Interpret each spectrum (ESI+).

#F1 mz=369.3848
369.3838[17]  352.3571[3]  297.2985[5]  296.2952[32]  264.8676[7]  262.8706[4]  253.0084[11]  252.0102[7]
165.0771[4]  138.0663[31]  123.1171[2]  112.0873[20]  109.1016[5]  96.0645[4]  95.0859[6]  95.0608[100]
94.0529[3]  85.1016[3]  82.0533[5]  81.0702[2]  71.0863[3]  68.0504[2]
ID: Likely formula C23H48N2O ([M+H]+, ion C23H49N2O+). Observed at 738 s.

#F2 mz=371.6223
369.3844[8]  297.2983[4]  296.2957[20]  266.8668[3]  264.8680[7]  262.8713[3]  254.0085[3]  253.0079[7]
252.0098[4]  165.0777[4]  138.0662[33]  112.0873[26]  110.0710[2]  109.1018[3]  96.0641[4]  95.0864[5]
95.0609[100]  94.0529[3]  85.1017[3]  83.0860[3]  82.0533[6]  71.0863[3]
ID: Small ions: 138.0662 C6H8N3O+, 112.0873 C5H10N3+, 95.0864 C7H11+, 95.0609 C5H7N2+. Observed at 741 s.

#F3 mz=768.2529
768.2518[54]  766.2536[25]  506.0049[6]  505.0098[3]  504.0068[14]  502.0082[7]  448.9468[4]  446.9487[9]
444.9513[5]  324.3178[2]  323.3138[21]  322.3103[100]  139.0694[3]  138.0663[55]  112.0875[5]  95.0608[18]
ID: Small ions: 138.0663 C6H8N3O+, 95.0608 C5H7N2+. Observed at 763 s.

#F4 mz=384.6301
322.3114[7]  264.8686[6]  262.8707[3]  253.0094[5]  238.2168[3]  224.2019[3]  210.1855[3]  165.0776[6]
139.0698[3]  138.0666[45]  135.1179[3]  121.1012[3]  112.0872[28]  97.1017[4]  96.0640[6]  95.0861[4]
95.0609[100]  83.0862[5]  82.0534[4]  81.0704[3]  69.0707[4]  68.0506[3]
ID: Small ions: 138.0666 C6H8N3O+, 112.0872 C5H10N3+, 95.0609 C5H7N2+. Observed at 765 s.

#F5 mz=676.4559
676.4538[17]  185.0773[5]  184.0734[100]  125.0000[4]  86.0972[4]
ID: Best ion formula, uncertain: C35H67NO9P+. Observed at 788 s.
Peak formulas, by exact mass: 125.0000 = C2H6O4P+; 184.0734 = C5H15NO4P+; 676.4538 = C35H67NO9P+ (precursor)

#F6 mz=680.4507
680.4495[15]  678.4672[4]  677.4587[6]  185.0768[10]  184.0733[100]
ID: Tentatively the lipid PS 28:0 (C34H66NO10P, [M+H]+). Observed at 791 s.
Peak formulas, by exact mass: 184.0733 = C5H15NO4P+; 680.4495 = C34H67NO10P+ (precursor)

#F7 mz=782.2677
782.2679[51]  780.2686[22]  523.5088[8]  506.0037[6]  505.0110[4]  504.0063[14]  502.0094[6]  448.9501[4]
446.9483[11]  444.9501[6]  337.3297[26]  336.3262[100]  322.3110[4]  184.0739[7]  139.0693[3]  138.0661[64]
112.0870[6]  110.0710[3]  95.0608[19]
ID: Small ions: 138.0661 C6H8N3O+, 112.0870 C5H10N3+, 95.0608 C5H7N2+. Observed at 796 s.

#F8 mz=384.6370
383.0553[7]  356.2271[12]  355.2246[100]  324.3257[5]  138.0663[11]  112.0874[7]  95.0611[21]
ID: Small ions: 138.0663 C6H8N3O+, 95.0611 C5H7N2+. Observed at 811 s.

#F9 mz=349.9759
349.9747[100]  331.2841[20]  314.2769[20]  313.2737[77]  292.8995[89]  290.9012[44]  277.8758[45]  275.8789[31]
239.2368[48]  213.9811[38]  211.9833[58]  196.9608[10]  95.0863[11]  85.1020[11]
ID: Best ion formula, uncertain: C12H18Br2NO+. Much of the strong signal is not assigned to this ion. Observed at 839 s.

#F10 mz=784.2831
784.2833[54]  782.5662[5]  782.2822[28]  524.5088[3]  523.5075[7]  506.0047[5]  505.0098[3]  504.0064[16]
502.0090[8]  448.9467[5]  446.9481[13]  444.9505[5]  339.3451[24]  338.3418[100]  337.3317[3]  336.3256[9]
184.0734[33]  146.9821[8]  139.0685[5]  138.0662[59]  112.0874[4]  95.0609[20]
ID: Small ions: 138.0662 C6H8N3O+, 95.0609 C5H7N2+. Observed at 847 s.

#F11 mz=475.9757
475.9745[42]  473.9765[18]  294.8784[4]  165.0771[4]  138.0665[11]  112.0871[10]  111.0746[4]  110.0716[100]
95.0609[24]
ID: Small ions: 138.0665 C6H8N3O+, 112.0871 C5H10N3+, 110.0716 C5H8N3+, 95.0609 C5H7N2+. Observed at 853 s.

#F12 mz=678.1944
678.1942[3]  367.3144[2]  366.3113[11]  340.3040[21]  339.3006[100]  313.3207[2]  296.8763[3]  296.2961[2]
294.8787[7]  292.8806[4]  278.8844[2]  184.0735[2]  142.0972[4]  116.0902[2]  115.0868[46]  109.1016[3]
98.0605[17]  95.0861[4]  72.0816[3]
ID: Small ions: 115.0868 C5H11N2O+, 98.0605 C5H8NO+. Observed at 857 s.

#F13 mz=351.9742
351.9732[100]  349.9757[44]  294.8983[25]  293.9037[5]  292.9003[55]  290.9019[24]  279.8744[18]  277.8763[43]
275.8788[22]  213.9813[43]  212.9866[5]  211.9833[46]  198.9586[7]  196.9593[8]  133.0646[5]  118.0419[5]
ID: Reads as inorganic or metal-containing ion. Observed at 869 s.

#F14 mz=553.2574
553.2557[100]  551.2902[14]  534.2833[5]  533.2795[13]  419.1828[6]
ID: Best ion formula, uncertain: C33H38NaO6+. Another ion of the same compound would help confirm this. Observed at 885 s.

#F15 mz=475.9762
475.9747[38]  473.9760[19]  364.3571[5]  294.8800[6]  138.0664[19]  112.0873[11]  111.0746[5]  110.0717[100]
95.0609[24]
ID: Small ions: 138.0664 C6H8N3O+, 112.0873 C5H10N3+, 95.0609 C5H7N2+. Observed at 887 s.

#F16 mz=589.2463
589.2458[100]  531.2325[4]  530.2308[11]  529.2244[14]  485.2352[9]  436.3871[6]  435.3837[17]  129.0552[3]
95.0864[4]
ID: Precursor loses C2H4O2 to 529.2244. Small ions: 129.0552 C6H9O3+, 95.0864 C7H11+. Observed at 897 s.

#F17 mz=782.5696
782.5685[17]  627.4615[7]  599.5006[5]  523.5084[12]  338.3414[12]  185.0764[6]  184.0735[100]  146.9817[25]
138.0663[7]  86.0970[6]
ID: Best ion formula, uncertain: C42H82NNaO8P+. This scan alone may not settle the call. Observed at 911 s.
Peak formulas, by exact mass: 86.0970 = C5H12N+; 146.9817 = C2H5NaO4P+; 338.3414 = C22H44NO+; 523.5084 = C34H67O3+; 599.5006 = C37H68NaO4+; 782.5685 = C42H82NNaO8P+ (precursor)

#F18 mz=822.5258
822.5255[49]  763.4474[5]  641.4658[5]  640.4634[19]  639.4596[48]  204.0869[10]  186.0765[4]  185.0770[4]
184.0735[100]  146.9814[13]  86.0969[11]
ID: Best ion formula, uncertain: C45H77NO10P+. Observed at 926 s.
Peak formulas, by exact mass: 86.0969 = C5H12N+; 184.0735 = C5H15NO4P+; 204.0869 = C8H14NO5+; 639.4596 = C33H68O9P+; 822.5255 = C45H77NO10P+ (precursor)

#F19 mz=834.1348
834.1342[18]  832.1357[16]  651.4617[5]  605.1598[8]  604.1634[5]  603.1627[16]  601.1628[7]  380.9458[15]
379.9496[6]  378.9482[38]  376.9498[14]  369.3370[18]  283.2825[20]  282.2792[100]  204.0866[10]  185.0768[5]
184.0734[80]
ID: Composition C25H39N7O17P3S+; not identified further. Observed at 926 s.

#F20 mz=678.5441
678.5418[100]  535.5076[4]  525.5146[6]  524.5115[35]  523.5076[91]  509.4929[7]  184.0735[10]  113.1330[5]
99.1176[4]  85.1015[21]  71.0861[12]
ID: Ranked ion formulas (unconfirmed): C37H77NO7P+ (score 0.69, explains 100%). If right, neutral C37H76NO7P, [M+H]+. Under C37H77NO7P+: main product ions: 535.5076 C35H67O3+, 523.5076 C34H67O3+, 509.4929 C33H65O3+, 184.0735 C5H15NO4P+, 113.1330 C8H17+, 99.1176 C7H15+, 85.1015 C6H13+, 71.0861 C5H11+. Observed at 927 s.

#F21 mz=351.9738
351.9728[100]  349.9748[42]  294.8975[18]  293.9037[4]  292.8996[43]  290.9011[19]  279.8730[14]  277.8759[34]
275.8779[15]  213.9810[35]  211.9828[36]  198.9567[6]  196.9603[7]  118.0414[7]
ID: Reads as inorganic or metal-containing ion. Observed at 938 s.

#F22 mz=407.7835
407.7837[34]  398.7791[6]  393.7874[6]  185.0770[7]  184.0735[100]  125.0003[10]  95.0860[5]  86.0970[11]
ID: Small ions: 95.0860 C7H11+, 86.0970 C5H12N+. Observed at 941 s.

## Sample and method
Organism or sample type: Verongula (sponge)
This injection: extract: dichloromethane-methanol (1:1); method: C18 reversed phase, positive ESI, Bruker ImpactII Qq-TOF; material: frozen sponge tissue; setting: Florida Keys
Dataset: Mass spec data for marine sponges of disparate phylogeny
Tags: Marine sponge, Natural products
Accession: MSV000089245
